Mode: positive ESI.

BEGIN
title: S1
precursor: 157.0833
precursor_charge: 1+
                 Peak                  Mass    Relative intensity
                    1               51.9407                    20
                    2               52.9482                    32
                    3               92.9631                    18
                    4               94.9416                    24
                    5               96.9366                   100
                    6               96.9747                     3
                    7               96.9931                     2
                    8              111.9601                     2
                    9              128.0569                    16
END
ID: Likely inorganic or metal-containing ion.

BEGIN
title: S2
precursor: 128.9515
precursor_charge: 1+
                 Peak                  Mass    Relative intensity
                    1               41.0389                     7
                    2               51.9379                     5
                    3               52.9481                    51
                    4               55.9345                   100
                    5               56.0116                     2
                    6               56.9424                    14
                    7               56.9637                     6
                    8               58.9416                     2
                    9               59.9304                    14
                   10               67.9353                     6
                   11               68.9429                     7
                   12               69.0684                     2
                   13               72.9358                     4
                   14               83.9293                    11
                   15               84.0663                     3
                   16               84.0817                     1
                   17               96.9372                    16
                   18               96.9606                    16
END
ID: Likely inorganic or metal-containing ion.

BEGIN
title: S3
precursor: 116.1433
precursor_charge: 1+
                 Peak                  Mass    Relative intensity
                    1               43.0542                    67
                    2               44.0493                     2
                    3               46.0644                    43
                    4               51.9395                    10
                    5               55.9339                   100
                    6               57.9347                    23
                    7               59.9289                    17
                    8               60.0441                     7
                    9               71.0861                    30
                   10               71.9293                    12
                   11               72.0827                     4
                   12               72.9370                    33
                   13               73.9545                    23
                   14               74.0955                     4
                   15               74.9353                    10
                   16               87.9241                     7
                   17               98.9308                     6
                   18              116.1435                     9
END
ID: Likely formula C7H17N ([M+H]+, ion C7H18N+). Much of the strong signal is not assigned to this ion.

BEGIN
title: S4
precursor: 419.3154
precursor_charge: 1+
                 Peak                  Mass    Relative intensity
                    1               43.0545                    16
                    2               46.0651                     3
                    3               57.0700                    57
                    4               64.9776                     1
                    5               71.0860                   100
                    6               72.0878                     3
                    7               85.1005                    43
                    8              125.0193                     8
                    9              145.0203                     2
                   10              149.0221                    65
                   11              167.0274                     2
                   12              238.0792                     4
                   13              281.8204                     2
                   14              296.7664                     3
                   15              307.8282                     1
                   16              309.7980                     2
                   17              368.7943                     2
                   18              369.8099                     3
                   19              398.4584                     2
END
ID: Ion formula probably C26H43O4+. This spectrum alone may not be enough to confirm it.
Peaks:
m/z 149.0221 C8H5O3+
m/z 85.1005 C6H13+
m/z 71.0860 C5H11+
m/z 57.0700 C4H9+
m/z 43.0545 C3H7+

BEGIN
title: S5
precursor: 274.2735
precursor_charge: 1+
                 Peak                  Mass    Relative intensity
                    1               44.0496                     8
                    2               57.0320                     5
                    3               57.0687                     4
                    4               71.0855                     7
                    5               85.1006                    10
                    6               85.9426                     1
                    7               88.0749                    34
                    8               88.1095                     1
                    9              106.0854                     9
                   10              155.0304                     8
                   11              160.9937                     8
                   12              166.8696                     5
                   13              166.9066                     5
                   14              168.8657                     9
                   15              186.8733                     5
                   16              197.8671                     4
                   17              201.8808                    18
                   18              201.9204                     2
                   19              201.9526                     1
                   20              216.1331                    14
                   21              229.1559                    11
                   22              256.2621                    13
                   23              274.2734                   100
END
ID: Tentatively Lauryldiethanolamine, CCCCCCCCCCCCN(CCO)CCO or a related isomer (C16H35NO2, [M+H]+).

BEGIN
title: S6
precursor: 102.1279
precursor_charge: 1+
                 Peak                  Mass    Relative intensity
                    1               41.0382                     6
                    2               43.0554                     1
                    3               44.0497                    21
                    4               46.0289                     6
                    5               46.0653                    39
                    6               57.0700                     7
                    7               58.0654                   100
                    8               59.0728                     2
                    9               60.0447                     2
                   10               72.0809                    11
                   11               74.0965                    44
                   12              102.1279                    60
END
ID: [M+H]+ of C6H15N, probably Triethylamine, CCN(CC)CC. Likely class: Organonitrogen compounds.
Peaks:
m/z 102.1279 precursor
m/z 74.0965 C4H12N+ (loss of C2H4)
m/z 72.0809 C4H10N+ (loss of C2H6)
m/z 58.0654 C3H8N+ (loss of C3H8)
m/z 57.0700 C4H9+ (loss of C2H7N)
m/z 46.0653 C2H8N+ (loss of C4H8)
m/z 44.0497 C2H6N+ (loss of C4H10)
m/z 41.0382 C3H5+ (loss of C3H11N)
Possible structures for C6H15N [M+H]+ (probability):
Triethylamine, CCN(CC)CC 0.80
other 0.20

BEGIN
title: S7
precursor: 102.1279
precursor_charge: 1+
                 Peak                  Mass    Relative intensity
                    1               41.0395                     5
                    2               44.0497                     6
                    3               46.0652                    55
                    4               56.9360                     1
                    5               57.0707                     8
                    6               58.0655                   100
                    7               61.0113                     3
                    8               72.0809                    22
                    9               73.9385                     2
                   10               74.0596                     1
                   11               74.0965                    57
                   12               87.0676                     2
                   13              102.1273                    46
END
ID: [M+H]+ of C6H15N, probably Triethylamine, CCN(CC)CC. Likely class: Organonitrogen compounds.
Peaks:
m/z 102.1273 precursor
m/z 74.0965 C4H12N+ (loss of C2H4)
m/z 72.0809 C4H10N+ (loss of C2H6)
m/z 58.0655 C3H8N+ (loss of C3H8)
m/z 57.0707 C4H9+ (loss of C2H7N)
m/z 46.0652 C2H8N+ (loss of C4H8)
m/z 44.0497 C2H6N+ (loss of C4H10)
Possible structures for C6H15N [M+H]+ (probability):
Triethylamine, CCN(CC)CC 0.80
other 0.20

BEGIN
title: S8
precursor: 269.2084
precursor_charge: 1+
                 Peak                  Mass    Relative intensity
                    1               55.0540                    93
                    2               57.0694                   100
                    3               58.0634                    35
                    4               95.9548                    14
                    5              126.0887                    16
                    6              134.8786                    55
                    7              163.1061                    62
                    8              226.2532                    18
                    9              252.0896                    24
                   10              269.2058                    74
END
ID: By mass alone: 57.0694 C4H9+, 55.0540 C4H7+. Formula: undetermined. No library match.

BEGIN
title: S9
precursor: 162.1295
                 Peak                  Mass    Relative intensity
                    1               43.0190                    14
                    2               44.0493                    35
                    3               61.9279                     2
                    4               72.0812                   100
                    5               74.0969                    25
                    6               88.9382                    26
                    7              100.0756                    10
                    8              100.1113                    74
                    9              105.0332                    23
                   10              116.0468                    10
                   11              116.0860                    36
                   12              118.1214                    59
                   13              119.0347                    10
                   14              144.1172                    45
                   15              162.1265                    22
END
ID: By mass alone: 100.1113 C6H14N+, 44.0493 C2H6N+. Formula: undetermined. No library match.

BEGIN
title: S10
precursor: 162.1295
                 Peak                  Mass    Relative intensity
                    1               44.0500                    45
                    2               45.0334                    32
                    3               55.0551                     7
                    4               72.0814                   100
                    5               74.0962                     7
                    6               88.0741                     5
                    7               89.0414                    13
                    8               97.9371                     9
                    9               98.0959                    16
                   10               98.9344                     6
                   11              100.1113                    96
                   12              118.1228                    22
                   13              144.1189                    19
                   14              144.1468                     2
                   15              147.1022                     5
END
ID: Neutral losses: H2O to 144.1189. By mass alone: 100.1113 C6H14N+, 74.0962 C4H12N+, 44.0500 C2H6N+. Formula: undetermined. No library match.

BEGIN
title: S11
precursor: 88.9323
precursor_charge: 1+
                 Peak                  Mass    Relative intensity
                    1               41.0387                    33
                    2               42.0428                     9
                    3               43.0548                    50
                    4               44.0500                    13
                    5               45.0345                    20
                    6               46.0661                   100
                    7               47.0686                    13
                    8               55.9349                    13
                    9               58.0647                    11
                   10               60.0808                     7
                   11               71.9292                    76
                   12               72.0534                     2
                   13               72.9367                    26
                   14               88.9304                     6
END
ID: Reads as iron adduct ion (FeHO2+).

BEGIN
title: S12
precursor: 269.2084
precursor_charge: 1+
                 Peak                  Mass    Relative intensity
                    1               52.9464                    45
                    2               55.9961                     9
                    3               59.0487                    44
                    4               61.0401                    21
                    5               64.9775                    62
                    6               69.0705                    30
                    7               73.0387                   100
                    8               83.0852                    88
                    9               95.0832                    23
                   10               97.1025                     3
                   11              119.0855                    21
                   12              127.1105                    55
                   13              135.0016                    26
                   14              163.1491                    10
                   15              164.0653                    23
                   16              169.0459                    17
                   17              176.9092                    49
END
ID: By mass alone: 59.0487 C3H7O+. Formula: undetermined. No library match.

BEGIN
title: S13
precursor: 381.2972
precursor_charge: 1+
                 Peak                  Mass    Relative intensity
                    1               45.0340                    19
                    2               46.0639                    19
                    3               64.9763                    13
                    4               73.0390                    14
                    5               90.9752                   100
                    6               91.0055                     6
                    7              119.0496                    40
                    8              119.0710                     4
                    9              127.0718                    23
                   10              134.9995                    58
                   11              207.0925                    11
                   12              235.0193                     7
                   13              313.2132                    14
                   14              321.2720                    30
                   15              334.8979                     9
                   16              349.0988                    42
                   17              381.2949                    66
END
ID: By mass alone: 73.0390 C2H5N2O+, 45.0340 C2H5O+. Formula: undetermined. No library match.

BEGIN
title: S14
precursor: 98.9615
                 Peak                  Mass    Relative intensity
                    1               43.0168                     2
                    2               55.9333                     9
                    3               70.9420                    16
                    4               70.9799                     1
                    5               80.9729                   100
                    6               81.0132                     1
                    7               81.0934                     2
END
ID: Likely inorganic or metal-containing ion.

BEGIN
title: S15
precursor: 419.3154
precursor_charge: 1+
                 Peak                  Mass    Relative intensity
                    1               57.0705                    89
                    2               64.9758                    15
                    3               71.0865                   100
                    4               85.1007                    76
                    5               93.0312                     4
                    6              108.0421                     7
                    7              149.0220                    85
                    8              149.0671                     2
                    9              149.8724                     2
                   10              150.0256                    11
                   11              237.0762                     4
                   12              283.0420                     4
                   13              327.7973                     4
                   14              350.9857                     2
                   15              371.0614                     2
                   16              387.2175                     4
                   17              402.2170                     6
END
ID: Ion formula probably C26H43O4+. This spectrum alone may not be enough to confirm it.

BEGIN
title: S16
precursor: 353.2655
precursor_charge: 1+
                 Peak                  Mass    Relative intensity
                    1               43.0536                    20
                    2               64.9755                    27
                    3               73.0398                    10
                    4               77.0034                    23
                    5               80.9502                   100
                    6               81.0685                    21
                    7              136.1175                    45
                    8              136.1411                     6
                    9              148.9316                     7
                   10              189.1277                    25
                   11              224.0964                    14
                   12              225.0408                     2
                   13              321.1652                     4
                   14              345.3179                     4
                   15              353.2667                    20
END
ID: By mass alone: 73.0398 C2H5N2O+, 43.0536 C3H7+. Formula: undetermined. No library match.

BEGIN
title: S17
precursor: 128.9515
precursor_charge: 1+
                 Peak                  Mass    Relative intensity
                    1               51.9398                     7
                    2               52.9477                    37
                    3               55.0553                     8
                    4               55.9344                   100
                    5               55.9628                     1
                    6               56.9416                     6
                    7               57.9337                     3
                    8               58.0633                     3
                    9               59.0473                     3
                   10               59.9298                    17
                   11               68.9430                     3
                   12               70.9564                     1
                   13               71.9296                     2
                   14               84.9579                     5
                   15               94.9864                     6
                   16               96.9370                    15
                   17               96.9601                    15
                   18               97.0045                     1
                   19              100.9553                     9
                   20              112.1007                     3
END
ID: Likely inorganic or metal-containing ion.

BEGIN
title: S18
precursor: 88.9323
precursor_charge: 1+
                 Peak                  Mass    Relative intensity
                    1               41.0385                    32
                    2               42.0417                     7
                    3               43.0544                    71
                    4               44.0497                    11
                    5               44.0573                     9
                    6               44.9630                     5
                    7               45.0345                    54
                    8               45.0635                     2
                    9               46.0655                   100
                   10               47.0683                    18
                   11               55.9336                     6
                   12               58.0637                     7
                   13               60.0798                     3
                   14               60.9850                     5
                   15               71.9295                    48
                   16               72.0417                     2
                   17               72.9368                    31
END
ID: Reads as iron adduct ion (FeHO2+).

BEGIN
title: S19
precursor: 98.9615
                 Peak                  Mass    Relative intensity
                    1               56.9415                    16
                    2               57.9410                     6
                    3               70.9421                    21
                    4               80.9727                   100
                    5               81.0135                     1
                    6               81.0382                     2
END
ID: Likely inorganic or metal-containing ion.

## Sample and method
Source: Homo sapiens
Instrument: 6545 Q-TOF LC/MS
Study: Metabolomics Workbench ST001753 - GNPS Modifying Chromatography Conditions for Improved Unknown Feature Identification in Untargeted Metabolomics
